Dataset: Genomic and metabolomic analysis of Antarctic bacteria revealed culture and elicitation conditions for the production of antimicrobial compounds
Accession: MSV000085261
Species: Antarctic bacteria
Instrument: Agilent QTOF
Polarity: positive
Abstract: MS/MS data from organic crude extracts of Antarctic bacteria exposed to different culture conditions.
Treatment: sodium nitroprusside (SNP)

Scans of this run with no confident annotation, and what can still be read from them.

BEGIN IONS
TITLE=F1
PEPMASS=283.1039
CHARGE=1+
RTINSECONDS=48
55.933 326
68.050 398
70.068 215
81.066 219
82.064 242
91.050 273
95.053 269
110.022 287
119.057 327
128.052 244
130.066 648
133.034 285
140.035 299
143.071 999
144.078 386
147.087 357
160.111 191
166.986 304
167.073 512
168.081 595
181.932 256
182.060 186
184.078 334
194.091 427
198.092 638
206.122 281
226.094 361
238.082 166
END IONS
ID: Mass differences fit CH3NO to 238.082. Best ion formula, uncertain: C16H15N2O3+. This scan alone may not settle the call.

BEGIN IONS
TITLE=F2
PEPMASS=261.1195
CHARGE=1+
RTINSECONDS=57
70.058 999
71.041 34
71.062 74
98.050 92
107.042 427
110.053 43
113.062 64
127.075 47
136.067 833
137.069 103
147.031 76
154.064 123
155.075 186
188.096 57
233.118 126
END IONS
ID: Ion formula C14H17N2O3+; adduct and structure open. This scan alone may not settle the call. Much of the strong signal is not assigned to this ion.

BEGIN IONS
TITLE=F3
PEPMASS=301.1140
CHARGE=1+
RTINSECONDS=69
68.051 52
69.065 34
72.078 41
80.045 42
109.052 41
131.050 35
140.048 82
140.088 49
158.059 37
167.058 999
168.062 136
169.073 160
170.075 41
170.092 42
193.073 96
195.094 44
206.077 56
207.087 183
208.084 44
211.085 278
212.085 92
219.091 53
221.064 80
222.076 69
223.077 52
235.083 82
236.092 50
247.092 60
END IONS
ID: Mass differences fit C5H8O4 to 169.073. Tentatively 3,4,5-trihydroxy-1-(9H-pyrido[3,4-b]indol-1-yl)pentan-1-one, O=C(CC(O)C(O)CO)c1nccc2c1[nH]c1ccccc12 (C16H16N2O4, [M+H]+). This scan alone may not settle the call.
Chance of each structure for C16H16N2O4 [M+H]+: 3,4,5-trihydroxy-1-(9H-pyrido[3,4-b]indol-1-yl)pentan-1-one, O=C(CC(O)C(O)CO)c1nccc2c1[nH]c1ccccc12: 0.60 | 3,4,5-trihydroxy-2-(9H-pyrido[3,4-b]indol-1-yl)pentanal, O=CC(c1nccc2c1[nH]c1ccccc12)C(O)C(O)CO: 0.07 | other: 0.33

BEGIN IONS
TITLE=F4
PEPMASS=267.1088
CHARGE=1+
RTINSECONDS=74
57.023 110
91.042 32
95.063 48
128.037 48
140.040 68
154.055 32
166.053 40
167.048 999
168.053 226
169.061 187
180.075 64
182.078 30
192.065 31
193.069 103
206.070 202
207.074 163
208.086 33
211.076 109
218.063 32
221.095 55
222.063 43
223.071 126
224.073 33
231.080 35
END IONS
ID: Ion C16H15N2O2+, likely [M+H]+ of C16H14N2O2; structure open. This scan alone may not settle the call.

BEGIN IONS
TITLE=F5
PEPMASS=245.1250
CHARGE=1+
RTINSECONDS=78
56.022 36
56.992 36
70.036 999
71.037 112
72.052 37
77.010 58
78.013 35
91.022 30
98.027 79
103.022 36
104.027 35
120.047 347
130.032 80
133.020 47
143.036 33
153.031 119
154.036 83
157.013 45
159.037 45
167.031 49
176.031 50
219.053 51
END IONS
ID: Best ion formula, uncertain: C14H17N2O2+. This scan alone may not settle the call. Much of the strong signal is not assigned to this ion.

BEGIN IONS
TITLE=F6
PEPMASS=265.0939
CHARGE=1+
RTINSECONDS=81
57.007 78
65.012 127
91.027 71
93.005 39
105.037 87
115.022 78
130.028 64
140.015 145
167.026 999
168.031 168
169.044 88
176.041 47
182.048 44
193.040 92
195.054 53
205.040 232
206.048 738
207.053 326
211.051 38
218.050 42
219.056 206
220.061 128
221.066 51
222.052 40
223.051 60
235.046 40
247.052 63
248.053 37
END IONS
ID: Best ion formula, uncertain: C16H13N2O2+. This scan alone may not settle the call.
Chance of each structure for C16H12N2O2 [M+H]+: Perlolyrine, OCc1ccc(-c2nccc3c2[nH]c2ccccc23)o1: 0.31 | OCc1ccc(-c2nccc3[nH]c4ccccc4c23)o1: 0.05 | other: 0.64

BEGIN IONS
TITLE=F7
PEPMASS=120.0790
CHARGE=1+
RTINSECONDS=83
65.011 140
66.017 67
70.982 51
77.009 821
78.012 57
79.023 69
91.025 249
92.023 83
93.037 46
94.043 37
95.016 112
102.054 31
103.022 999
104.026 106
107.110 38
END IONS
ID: Best ion formula, uncertain: C8H10N+. This scan alone may not settle the call. Much of the strong signal is not assigned to this ion.

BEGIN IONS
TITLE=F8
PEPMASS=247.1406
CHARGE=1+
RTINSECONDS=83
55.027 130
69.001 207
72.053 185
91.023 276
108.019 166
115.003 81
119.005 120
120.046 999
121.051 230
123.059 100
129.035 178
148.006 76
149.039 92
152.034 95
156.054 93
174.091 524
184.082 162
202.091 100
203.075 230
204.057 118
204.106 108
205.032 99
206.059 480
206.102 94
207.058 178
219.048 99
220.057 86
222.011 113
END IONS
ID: Best ion formula, uncertain: C14H19N2O2+. This scan alone may not settle the call. Much of the strong signal is not assigned to this ion.

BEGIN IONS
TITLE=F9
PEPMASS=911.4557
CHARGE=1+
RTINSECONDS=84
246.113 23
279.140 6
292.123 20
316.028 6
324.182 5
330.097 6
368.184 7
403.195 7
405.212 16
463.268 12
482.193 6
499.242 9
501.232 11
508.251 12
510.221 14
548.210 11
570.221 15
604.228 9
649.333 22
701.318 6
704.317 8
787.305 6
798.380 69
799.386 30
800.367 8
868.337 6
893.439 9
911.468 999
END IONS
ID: Ion C46H64N8NaO10+, likely [M+Na]+ of C46H64N8O10; structure open. Likely class: Carboxylic acids and derivatives. Another ion of the same compound would help confirm this.

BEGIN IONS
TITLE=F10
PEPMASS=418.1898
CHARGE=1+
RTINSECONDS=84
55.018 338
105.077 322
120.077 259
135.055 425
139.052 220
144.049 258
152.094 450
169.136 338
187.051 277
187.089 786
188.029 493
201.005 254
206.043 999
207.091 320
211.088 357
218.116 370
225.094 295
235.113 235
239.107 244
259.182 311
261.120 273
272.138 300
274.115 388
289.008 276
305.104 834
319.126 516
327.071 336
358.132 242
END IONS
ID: By mass alone: 55.018 C3H3O+. No formula scored well. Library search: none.

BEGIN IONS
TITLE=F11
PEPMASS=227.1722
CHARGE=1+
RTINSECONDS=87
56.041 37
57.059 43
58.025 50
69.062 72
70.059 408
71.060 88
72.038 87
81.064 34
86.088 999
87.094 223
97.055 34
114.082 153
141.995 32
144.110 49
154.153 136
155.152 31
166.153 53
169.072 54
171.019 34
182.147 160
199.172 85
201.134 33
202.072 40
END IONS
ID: Best ion formula, uncertain: C12H23N2O2+. This scan alone may not settle the call. Much of the strong signal is not assigned to this ion.

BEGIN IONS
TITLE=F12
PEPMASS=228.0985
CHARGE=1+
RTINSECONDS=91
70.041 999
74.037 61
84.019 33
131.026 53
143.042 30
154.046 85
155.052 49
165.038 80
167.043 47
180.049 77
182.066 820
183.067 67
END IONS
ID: Best ion formula, uncertain: C14H14NO2+. This scan alone may not settle the call.

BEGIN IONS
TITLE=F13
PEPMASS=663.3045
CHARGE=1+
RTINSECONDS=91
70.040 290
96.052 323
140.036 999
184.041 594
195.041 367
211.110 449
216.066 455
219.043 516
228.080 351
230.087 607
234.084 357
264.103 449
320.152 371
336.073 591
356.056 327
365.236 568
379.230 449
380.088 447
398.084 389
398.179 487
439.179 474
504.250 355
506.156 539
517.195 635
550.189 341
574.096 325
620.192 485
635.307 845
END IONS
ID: Mass differences fit CO to 635.307. No formula scored well. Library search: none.

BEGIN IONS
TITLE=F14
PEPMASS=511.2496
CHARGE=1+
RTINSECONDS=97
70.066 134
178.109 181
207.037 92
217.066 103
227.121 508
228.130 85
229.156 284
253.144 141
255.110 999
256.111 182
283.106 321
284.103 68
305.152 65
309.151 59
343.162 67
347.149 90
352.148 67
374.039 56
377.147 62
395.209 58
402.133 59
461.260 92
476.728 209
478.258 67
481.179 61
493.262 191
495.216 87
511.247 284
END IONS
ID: Ion C27H35N4O6+, likely [M+H]+ of C27H34N4O6; structure open. This scan alone may not settle the call.

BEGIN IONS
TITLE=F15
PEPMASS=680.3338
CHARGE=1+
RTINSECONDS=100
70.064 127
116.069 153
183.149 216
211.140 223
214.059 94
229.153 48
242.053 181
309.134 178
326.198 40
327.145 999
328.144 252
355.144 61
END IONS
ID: Fragment formulas: 229.153 C11H21N2O3+, 211.140 C6H19N4O4+, 183.149 C10H19N2O+, 116.069 C5H10NO2+, 70.064 C4H8N+. Best ion formula, uncertain: C34H46N7O8+.
